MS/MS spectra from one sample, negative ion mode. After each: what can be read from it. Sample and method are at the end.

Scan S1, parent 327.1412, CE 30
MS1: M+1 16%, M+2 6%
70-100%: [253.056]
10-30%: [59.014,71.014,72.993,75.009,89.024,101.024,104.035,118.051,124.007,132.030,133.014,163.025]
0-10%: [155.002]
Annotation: No annotation. RT = 0.8 min

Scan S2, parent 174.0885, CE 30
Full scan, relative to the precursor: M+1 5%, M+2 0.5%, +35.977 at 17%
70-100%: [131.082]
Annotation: Likely Citrulline, NC(=O)NCCCC(N)C(=O)O (C6H13N3O3, [M-H]-). Class: Carboxylic acids and derivatives. (p = 0.75). RT = 0.8 min.
Peak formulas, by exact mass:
  131.082 C5H11N2O2- loss of HNCO
Ranked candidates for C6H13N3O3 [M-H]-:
  Citrulline, NC(=O)NCCCC(N)C(=O)O, p=75%
  not listed, p=25%

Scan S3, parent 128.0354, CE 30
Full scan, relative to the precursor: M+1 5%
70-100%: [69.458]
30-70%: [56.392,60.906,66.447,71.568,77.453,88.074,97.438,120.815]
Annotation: Composition C5H6NO3-; not identified further. Another ion of the same compound would help confirm this. Much of the strong signal is not assigned to this ion. RT = 0.8 min

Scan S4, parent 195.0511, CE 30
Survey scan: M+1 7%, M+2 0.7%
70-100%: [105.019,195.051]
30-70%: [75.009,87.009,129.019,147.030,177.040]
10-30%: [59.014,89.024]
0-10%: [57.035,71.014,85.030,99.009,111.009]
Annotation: Likely Gluconic acid, O=C(O)C(O)C(O)C(O)C(O)CO or a close isomer (C6H12O7, [M-H]-). Class: Organooxygen compounds. (p = 0.83). RT = 0.8 min.
Peak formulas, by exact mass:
  195.051 C6H11O7- (precursor)
  177.040 C6H9O6- loss of H2O
  147.030 C5H7O5- loss of CH4O2
  129.019 C5H5O4- loss of CH6O3
  111.009 C5H3O3- loss of CH8O4
  105.019 C3H5O4- loss of C3H6O3
  99.009 C4H3O3- loss of C2H8O4
  89.024 C3H5O3- loss of C3H6O4
  87.009 C3H3O3- loss of C3H8O4
  85.030 C4H5O2- loss of C2H6O5
  75.009 C2H3O3- loss of C4H8O4
  71.014 C3H3O2- loss of C3H8O5
  59.014 C2H3O2- loss of C4H8O5
  57.035 C3H5O- loss of C3H6O6
Ranked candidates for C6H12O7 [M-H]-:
  Gluconic acid, O=C(O)C(O)C(O)C(O)C(O)CO, p=83%
  not listed, p=17%

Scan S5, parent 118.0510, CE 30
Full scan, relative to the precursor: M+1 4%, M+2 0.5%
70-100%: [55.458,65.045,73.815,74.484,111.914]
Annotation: Composition C4H8NO3-; not identified further. A better scan would help confirm this. Much of the strong signal is not assigned to this ion. RT = 0.8 min

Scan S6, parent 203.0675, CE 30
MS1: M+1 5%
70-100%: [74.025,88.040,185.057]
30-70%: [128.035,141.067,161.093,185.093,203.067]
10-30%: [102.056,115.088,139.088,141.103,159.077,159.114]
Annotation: Likely glycyl-glutamate, NCC(=O)NC(CCC(=O)O)C(=O)O or a close isomer (C7H12N2O5, [M-H]-). Class: Carboxylic acids and derivatives. (p = 0.70). RT = 0.8 min.
Peak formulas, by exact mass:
  203.067 C7H11N2O5- (precursor)
  185.057 C7H9N2O4- loss of H2O
  159.077 C6H11N2O3- loss of CO2
  141.067 C6H9N2O2- loss of CH2O3
  128.035 C5H6NO3- loss of C2H5NO2
  115.088 C5H11N2O- loss of C2O4
  102.056 C4H8NO2- loss of C3H3NO3
  88.040 C3H6NO2- loss of C4H5NO3
  74.025 C2H4NO2- loss of C5H7NO3
Ranked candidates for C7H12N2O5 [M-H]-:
  glycyl-glutamate, NCC(=O)NC(CCC(=O)O)C(=O)O, p=70%
  not listed, p=30%

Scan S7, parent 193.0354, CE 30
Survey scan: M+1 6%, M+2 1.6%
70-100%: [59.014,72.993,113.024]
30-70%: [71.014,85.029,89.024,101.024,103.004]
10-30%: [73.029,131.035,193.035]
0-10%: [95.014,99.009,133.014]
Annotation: Tentatively 2,3,4,5-tetrahydroxy-6-oxohexanoic acid, O=CC(O)C(O)C(O)C(O)C(=O)O or a related isomer (C6H10O7, [M-H]-). Class: Organooxygen compounds. (p = 0.63). RT = 0.8 min.
Peak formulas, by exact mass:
  193.035 C6H9O7- (precursor)
  133.014 C4H5O5- loss of C2H4O2
  131.035 C5H7O4- loss of CH2O3
  113.024 C5H5O3- loss of CH4O4
  103.004 C3H3O4- loss of C3H6O3
  101.024 C4H5O3- loss of C2H4O4
  99.009 C4H3O3- loss of C2H6O4
  95.014 C5H3O2- loss of CH6O5
  89.024 C3H5O3- loss of C3H4O4
  85.029 C4H5O2- loss of C2H4O5
  73.029 C3H5O2- loss of C3H4O5
  72.993 C2HO3- loss of C4H8O4
  71.014 C3H3O2- loss of C3H6O5
  59.014 C2H3O2- loss of C4H6O5
Ranked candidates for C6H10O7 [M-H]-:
  2,3,4,5-tetrahydroxy-6-oxohexanoic acid, O=CC(O)C(O)C(O)C(O)C(=O)O, p=63%
  Glucuronic acid, O=C(O)C1OC(O)C(O)C(O)C1O, p=15%
  2,3,4-trihydroxy-3-(hydroxymethyl)-5-oxopentanoic acid, O=CC(O)C(O)(CO)C(O)C(=O)O, p=4%
  not listed, p=18%

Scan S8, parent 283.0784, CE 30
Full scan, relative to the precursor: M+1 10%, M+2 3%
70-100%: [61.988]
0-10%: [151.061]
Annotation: Best ion formula, uncertain: C8H15N2O9-. A better scan would help confirm this. (p = 0.70). RT = 0.8 min.
Peak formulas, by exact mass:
  151.061 C5H11O5- loss of C3H4N2O4

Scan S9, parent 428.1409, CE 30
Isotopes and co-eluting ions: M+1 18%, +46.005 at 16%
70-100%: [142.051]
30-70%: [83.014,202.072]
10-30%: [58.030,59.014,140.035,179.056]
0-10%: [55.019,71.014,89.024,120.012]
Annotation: Tentatively Glycan Lacto-N-biose, CC(=O)NC1C(O)OC(CO)C(O)C1OC1OC(CO)C(O)C(O)C1O or a related isomer (C14H25NO11, [M+HCOO]-). Class: Organooxygen compounds. (p = 0.55). RT = 0.8 min.
Peak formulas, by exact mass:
  202.072 C8H12NO5-
  179.056 C6H11O6-
  142.051 C6H8NO3-
  140.035 C6H6NO3-
  89.024 C3H5O3-
  83.014 C4H3O2-
  71.014 C3H3O2-
  59.014 C2H3O2-
  58.030 C2H4NO-
  55.019 C3H3O-
Ranked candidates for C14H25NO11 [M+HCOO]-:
  Glycan Lacto-N-biose, CC(=O)NC1C(O)OC(CO)C(O)C1OC1OC(CO)C(O)C(O)C1O, p=55%
  GlcNAcbeta1-3Galbeta, CC(=O)NC1C(OC2C(O)C(O)OC(CO)C2O)OC(CO)C(O)C1O, p=9%
  beta-GalNAc-(1->4)-Gal, CC(=O)NC1C(OC2C(CO)OC(O)C(O)C2O)OC(CO)C(O)C1O, p=6%
  CC(=O)NC(C=O)C(OC1OC(CO)C(O)C(O)C1O)C(O)C(O)CO, p=5%
  alpha-Galf-(1->3)-GlcpNAc, CC(=O)NC1C(O)OC(CO)C(O)C1OC1OC(C(O)CO)C(O)C1O, p=3%
  not listed, p=22%

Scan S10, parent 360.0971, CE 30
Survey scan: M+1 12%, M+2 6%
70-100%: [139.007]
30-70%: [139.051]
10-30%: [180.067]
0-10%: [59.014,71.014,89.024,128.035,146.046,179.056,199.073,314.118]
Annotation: Ranked ion formulas (unconfirmed): C13H19N3O7P- 0.49. RT = 0.8 min

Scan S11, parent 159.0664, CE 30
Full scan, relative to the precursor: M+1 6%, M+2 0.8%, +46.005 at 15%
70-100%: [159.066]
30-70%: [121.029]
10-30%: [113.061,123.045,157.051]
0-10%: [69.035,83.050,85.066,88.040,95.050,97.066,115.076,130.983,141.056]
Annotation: Composition C7H11O4-; not identified further. (p = 1.00). RT = 0.9 min.
Peak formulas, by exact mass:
  159.066 C7H11O4- (precursor)
  141.056 C7H9O3- loss of H2O
  123.045 C7H7O2- loss of 2 H2O
  115.076 C6H11O2- loss of CO2
  113.061 C6H9O2- loss of CH2O2
  97.066 C6H9O- loss of CH2O3
  95.050 C6H7O- loss of CH2O2 + H2O
  85.066 C5H9O- loss of C2H2O3
  83.050 C5H7O- loss of C2H4O3
  69.035 C4H5O- loss of C3H6O3

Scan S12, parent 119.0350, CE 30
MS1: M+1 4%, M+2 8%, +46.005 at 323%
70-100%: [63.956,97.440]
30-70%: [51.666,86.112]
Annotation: Best ion formula, uncertain: C4H7O4-. May be an in-source fragment. Much of the strong signal is not assigned to this ion. RT = 0.9 min

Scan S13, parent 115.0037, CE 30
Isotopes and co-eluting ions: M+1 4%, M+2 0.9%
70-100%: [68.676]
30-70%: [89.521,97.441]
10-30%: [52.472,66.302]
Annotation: Composition C4H3O4-; not identified further. Another ion of the same compound would help confirm this. Much of the strong signal is not assigned to this ion. RT = 0.9 min

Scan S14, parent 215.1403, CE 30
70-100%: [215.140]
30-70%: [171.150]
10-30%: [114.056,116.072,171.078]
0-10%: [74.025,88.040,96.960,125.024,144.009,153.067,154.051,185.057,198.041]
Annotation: Tentatively Valylvaline, CC(C)C(N)C(=O)NC(C(=O)O)C(C)C or a related isomer (C10H20N2O3, [M-H]-). Class: Carboxylic acids and derivatives. (p = 0.58) The spectrum may be mixed. RT = 0.9 min.
Peak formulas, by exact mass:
  215.140 C10H19N2O3- (precursor)
  171.150 C9H19N2O- loss of CO2
  171.078 C7H11N2O3- loss of C3H8
  153.067 C7H9N2O2- loss of C3H10O
  116.072 C5H10NO2- loss of C5H9NO
  114.056 C5H8NO2- loss of C5H11NO
  88.040 C3H6NO2- loss of C7H13NO
  74.025 C2H4NO2- loss of C8H15NO
Ranked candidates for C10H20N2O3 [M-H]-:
  Valylvaline, CC(C)C(N)C(=O)NC(C(=O)O)C(C)C, p=43%
  2-(2-aminopentanoylamino)-3-methylbutanoic acid, CCCC(N)C(=O)NC(C(=O)O)C(C)C, p=4%
  2-[[(2S)-2-amino-3-methylbutanoyl]amino]pentanoic acid, CCCC(NC(=O)C(N)C(C)C)C(=O)O, p=4%
  not listed, p=49%

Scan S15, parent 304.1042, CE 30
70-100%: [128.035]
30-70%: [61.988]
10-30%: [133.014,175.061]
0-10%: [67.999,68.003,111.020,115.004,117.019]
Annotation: Best ion formula, uncertain: C12H18NO8-. (p = 0.88) The spectrum may be mixed. RT = 0.9 min.
Peak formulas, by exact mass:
  175.061 C7H11O5- loss of C5H7NO3
  133.014 C4H5O5- loss of C8H13NO3
  128.035 C5H6NO3- loss of C7H12O5
  117.019 C4H5O4- loss of C8H13NO4
  115.004 C4H3O4- loss of C8H15NO4

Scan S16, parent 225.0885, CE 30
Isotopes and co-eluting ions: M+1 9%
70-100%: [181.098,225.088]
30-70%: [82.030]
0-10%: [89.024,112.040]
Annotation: Tentatively PyroGlu-Pro, O=C1CCC(C(=O)N2CCCC2C(=O)O)N1 or a related isomer (C10H14N2O4, [M-H]-). Class: Carboxylic acids and derivatives. (p = 0.55). RT = 0.9 min.
Peak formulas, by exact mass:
  225.088 C10H13N2O4- (precursor)
  181.098 C9H13N2O2- loss of CO2
  112.040 C5H6NO2- loss of C5H7NO2
  89.024 C3H5O3- loss of C7H8N2O
  82.030 C4H4NO- loss of C6H9NO3
Ranked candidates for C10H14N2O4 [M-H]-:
  PyroGlu-Pro, O=C1CCC(C(=O)N2CCCC2C(=O)O)N1, p=55%
  CC1NC(C(=O)N2CCCC2C(=O)O)=CO1, p=5%
  not listed, p=40%

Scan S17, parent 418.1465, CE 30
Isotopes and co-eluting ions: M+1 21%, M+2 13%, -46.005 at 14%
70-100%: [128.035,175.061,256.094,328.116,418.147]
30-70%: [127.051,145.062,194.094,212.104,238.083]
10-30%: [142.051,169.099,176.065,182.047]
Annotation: Best ion formula, uncertain: C16H24N3O10-. (p = 0.59). RT = 1.0 min.
Peak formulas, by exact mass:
  418.147 C16H24N3O10- (precursor)
  328.116 C13H18N3O7- loss of C3H6O3
  256.094 C10H14N3O5- loss of C6H10O5
  238.083 C10H12N3O4- loss of C6H12O6
  212.104 C9H14N3O3-
  194.094 C9H12N3O2-
  182.047 C8H8NO4-
  175.061 C7H11O5-
  169.099 C8H13N2O2-
  145.062 C5H9N2O3-
  142.051 C6H8NO3-
  128.035 C5H6NO3-
  127.051 C5H7N2O2-

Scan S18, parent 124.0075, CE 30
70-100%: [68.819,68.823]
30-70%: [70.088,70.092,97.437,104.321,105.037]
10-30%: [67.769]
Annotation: Composition C2H6NO3S-; not identified further. Much of the strong signal is not assigned to this ion. RT = 1.0 min

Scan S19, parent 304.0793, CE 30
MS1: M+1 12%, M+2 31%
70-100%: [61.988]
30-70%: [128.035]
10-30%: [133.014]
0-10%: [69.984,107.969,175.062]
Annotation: Ranked ion formulas (unconfirmed): C10H14N3O8- 0.23; C11H18N3O3S2- 0.21. RT = 1.0 min

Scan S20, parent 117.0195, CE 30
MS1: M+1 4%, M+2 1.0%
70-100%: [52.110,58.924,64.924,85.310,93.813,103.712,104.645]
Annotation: Best ion formula, uncertain: C4H5O4-. May be an in-source fragment. Much of the strong signal is not assigned to this ion. RT = 1.0 min

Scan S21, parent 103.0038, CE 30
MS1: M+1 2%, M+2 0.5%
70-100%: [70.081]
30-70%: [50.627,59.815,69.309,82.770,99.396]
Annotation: Best ion formula, uncertain: C3H3O4-. May be an in-source fragment. Much of the strong signal is not assigned to this ion. RT = 1.0 min

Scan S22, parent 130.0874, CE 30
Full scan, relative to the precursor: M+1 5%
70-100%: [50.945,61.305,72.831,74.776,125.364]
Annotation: Composition C6H12NO2-; not identified further. A better scan would help confirm this. Much of the strong signal is not assigned to this ion. RT = 1.0 min

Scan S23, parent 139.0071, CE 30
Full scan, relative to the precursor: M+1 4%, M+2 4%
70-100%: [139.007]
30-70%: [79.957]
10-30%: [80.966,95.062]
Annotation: Likely 3-hydroxypropane-1-sulfonic acid, O=S(=O)(O)CCCO (C3H8O4S, [M-H]-). Class: Organic sulfonic acids and derivatives. (p = 0.78). RT = 1.0 min.
Peak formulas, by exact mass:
  139.007 C3H7O4S- (precursor)
  80.966 HO3S- loss of C3H6O
Ranked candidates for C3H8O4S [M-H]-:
  3-hydroxypropane-1-sulfonic acid, O=S(=O)(O)CCCO, p=78%
  not listed, p=22%

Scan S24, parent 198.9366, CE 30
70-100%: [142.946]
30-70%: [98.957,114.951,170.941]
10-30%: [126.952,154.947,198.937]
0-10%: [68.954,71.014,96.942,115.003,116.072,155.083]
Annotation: Likely inorganic or metal-containing ion. (p = 0.80). RT = 1.0 min

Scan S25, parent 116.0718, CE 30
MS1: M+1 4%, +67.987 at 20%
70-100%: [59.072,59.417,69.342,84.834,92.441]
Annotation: Composition C5H10NO2-; not identified further. A better scan would help confirm this. Much of the strong signal is not assigned to this ion. RT = 1.0 min

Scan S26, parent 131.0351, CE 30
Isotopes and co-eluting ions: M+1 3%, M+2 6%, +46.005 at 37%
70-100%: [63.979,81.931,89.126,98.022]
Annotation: Composition C5H7O4-; not identified further. Much of the strong signal is not assigned to this ion. RT = 1.0 min

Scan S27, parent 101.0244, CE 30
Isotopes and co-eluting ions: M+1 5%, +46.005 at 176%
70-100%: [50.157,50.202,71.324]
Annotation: Composition C4H5O3-; not identified further. A better scan would help confirm this. Much of the strong signal is not assigned to this ion. RT = 1.0 min

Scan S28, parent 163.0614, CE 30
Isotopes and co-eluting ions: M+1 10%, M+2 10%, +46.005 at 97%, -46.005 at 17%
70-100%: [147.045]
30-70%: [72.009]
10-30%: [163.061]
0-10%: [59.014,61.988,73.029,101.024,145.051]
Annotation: Composition C6H11O5-; not identified further. Much of the strong signal is not assigned to this ion. RT = 1.0 min

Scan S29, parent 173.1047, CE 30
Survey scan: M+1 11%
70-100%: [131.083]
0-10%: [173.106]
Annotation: [M-H]- of C6H14N4O2; best candidate, uncertain: Arginine, NC(N)=NCCCC(N)C(=O)O. Class: Carboxylic acids and derivatives. (p = 0.65). RT = 1.1 min.
Peak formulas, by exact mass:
  173.106 C6H13N4O2- (precursor)
  131.083 C5H11N2O2- loss of CH2N2
Ranked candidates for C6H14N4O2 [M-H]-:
  Arginine, NC(N)=NCCCC(N)C(=O)O, p=65%
  not listed, p=35%

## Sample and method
Acquired on: Thermo Scientific Q Exactive Plus
Accession: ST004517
